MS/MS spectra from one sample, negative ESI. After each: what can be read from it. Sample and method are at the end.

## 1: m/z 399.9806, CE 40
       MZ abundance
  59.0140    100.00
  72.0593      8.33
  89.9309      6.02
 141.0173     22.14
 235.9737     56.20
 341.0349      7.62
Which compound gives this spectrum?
Reads as salt cluster ion (C8H14NO10PNa2K-). (p = 0.83). RT = 1.5 min

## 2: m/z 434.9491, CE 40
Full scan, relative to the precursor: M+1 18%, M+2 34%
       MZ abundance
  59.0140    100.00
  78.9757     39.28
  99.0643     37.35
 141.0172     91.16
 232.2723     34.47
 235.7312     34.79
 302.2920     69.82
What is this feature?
Reads as salt cluster ion (C8H15O12PNaK2-). (p = 0.86). RT = 1.5 min

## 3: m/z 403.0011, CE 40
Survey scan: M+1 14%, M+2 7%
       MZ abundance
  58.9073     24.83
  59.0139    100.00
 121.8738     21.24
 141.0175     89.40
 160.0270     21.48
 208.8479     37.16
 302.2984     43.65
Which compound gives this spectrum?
Reads as salt cluster ion (C10H15O10Na3K-). This scan alone may not settle the call. (p = 0.93). RT = 1.5 min

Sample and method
Sample origin: Mus musculus
Acquired on: Thermo Q Exactive HF hybrid Orbitrap
Study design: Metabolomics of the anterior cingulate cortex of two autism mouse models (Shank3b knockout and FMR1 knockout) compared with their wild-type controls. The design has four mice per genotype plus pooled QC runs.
Genotype: wild type
Material: anterior cingulate cortex
Strain: FVB129 (wild-type control for FMR1)
Sample metadata: chromatography: Reversed phase; Thermo Hypersil GOLD aQ (100 x 2.1mm,1.9um); sample source: Anterior Cingulate Cortex
Study: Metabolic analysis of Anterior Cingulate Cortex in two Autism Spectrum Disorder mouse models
